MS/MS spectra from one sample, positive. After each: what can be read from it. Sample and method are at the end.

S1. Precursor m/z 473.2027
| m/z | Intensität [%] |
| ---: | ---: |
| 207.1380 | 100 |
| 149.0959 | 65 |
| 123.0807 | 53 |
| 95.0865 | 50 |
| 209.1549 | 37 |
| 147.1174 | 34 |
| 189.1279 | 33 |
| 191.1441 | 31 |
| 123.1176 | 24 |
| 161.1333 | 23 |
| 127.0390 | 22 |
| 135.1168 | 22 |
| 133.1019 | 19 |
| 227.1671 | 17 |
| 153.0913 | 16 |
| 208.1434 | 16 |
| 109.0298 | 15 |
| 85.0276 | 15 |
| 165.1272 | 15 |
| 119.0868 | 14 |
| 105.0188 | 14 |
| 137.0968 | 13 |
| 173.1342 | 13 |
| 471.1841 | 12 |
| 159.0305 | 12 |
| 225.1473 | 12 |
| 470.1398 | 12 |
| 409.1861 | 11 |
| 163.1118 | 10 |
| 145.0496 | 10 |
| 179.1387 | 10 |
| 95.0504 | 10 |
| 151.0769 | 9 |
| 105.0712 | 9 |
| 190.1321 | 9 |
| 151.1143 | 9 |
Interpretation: Ion C22H33O11+, likely [M+H]+ of C22H32O11; structure open. Eluted at 3.6 min.
Fragment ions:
  409.1861 C21H29O8+ (CH2O2 + H2O lost)
  209.1549 C13H21O2+
  207.1380 C13H19O2+
  191.1441 C13H19O+
  189.1279 C13H17O+
  165.1272 C11H17O+
  163.1118 C11H15O+
  161.1333 C12H17+
  153.0913 C9H13O2+
  151.0769 C9H11O2+
  149.0959 C10H13O+
  147.1174 C11H15+
  145.0496 C6H9O4+
  137.0968 C9H13O+
  135.1168 C10H15+
  133.1019 C10H13+
  127.0390 C6H7O3+
  123.1176 C9H15+
  123.0807 C8H11O+
  119.0868 C9H11+
  109.0298 C6H5O2+
  105.0712 C8H9+
  105.0188 C3H5O4+
  95.0865 C7H11+
  95.0504 C6H7O+

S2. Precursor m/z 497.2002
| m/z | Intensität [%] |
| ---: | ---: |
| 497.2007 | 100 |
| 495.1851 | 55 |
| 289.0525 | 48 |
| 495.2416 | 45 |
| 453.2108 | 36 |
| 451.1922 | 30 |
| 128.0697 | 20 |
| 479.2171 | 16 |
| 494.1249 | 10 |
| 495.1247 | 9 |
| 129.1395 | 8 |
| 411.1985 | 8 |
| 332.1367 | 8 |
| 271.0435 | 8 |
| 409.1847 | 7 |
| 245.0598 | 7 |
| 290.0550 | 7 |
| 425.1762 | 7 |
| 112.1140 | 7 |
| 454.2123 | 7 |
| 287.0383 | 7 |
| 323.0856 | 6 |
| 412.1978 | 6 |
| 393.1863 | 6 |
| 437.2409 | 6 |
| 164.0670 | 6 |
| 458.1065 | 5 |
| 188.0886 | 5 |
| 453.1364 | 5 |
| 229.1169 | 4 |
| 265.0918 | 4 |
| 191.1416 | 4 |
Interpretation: Composition C22H34NaO11+; not identified further. This scan alone may not settle the call. Eluted at 3.6 min.

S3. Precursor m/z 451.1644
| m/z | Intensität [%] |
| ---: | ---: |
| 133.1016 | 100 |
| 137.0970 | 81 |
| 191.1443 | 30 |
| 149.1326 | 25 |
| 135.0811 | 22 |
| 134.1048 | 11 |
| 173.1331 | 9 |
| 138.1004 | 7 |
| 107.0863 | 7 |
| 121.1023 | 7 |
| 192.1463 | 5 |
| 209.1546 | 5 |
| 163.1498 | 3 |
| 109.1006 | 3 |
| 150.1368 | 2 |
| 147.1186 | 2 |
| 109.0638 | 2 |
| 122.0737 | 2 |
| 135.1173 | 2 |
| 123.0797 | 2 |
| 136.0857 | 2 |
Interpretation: Tentative composition C19H31O10S+. Eluted at 3.7 min.
Fragment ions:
  209.1546 C13H21O2+
  191.1443 C13H19O+
  173.1331 C13H17+
  149.1326 C11H17+
  137.0970 C9H13O+
  135.0811 C9H11O+
  133.1016 C10H13+
  121.1023 C9H13+
  107.0863 C8H11+

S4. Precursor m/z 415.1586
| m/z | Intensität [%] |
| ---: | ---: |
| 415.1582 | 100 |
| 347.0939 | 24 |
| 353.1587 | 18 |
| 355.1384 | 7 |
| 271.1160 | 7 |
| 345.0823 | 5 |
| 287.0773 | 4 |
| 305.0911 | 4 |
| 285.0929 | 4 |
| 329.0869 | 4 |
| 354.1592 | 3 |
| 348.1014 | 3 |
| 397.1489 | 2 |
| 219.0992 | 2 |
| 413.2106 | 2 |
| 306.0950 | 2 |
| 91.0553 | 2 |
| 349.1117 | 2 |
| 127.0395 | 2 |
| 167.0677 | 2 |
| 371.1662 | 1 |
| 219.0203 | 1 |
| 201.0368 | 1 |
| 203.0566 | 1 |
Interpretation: Ion C17H28NaO10+, likely [M+Na]+ of C17H28O10; structure open. Eluted at 3.7 min.

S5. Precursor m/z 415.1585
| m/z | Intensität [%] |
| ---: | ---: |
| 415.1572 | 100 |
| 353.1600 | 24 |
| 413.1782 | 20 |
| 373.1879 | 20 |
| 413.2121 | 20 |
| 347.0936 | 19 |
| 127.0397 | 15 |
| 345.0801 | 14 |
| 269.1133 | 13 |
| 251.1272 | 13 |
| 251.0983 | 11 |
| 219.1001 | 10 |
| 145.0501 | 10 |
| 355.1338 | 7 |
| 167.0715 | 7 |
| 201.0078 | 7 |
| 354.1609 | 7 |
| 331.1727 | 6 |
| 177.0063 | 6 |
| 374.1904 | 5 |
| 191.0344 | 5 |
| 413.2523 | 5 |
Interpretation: Composition C17H28NaO10+; not identified further. This scan alone may not settle the call. Eluted at 3.7 min.

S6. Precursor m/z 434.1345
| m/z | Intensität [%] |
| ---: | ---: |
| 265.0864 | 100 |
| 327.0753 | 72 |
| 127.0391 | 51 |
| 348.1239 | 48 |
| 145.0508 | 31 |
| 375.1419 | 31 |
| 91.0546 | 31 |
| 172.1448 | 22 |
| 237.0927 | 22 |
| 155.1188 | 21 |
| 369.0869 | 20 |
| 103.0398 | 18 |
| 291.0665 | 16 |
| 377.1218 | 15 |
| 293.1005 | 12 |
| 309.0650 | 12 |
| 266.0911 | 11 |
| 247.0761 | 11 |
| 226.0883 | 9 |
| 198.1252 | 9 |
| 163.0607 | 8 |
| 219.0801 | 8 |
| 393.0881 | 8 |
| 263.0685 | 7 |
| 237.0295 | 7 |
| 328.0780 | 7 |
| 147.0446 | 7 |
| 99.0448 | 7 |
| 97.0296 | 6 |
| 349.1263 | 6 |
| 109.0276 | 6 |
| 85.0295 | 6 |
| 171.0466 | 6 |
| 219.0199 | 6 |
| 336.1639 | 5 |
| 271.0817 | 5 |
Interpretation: Low-mass fragments fit 172.1448 C8H18N3O+, 155.1188 C8H15N2O+, 103.0398 C4H7O3+, 99.0448 C5H7O2+, 91.0546 C7H7+, 85.0295 C4H5O2+. No confident formula. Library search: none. Eluted at 3.8 min.

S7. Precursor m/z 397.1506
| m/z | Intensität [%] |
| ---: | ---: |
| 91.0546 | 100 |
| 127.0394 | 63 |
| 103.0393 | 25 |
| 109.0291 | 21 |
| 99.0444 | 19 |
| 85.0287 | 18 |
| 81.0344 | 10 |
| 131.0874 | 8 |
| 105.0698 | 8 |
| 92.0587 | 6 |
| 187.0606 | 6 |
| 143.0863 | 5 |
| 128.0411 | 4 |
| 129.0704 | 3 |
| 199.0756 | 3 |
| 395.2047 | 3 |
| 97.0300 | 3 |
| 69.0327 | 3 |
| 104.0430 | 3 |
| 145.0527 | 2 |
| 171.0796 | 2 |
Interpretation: Composition C19H25O9+; not identified further. Eluted at 3.8 min.
Ranked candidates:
  CC(O)(CC(=O)O)CC(=O)OCC1OC(OCc2ccccc2)C(O)C(O)C1O as [M+H-H2O]+, p=0.30
  CC(=O)OCC1OC(OCc2ccccc2)C(O)C(OC(C)=O)C1OC(C)=O as [M+H]+, p=0.12
  other, p=0.58
Fragment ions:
  187.0606 C8H11O5+
  143.0863 C11H11+
  127.0394 C6H7O3+
  109.0291 C6H5O2+
  105.0698 C8H9+
  103.0393 C4H7O3+
  99.0444 C5H7O2+
  91.0546 C7H7+
  85.0287 C4H5O2+
  81.0344 C5H5O+

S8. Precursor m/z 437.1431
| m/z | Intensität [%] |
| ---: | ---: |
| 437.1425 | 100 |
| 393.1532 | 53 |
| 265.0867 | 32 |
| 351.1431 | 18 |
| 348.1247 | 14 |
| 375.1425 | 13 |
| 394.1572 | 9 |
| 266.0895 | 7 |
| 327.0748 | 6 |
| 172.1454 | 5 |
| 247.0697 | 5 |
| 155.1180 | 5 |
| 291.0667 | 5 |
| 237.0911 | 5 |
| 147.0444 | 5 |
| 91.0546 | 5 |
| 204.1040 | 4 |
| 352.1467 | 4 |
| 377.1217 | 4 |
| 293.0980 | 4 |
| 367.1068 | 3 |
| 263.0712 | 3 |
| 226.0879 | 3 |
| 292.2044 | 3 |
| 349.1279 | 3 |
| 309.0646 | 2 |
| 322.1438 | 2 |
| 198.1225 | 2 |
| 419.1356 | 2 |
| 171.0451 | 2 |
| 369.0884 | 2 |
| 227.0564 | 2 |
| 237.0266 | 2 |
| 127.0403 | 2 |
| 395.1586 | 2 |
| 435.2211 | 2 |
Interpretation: Tentative composition C19H26NaO10+. Eluted at 3.8 min.
Fragment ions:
  437.1425 C19H26NaO10+ (precursor)
  393.1532 C18H26NaO8+ (CO2 lost)
  377.1217 C17H22NaO8+ (C2H4O2 lost)
  375.1425 C18H24NaO7+ (CH2O3 lost)
  351.1431 C16H24NaO7+ (C3H2O3 lost)
  265.0867 C17H13O3+ (C2H13NaO7 lost)
  263.0712 C17H11O3+ (C2H15NaO7 lost)
  237.0911 C16H13O2+
  171.0451 C11H7O2+
  147.0444 C9H7O2+
  91.0546 C7H7+

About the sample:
Source given for the study: food metagenome
Instrument: maXis
Preparation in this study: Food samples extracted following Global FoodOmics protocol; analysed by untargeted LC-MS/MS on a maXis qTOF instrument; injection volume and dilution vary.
Method: dilution 1x
Material: borage blue flower
Title: GFOP - subsets - Qemistree
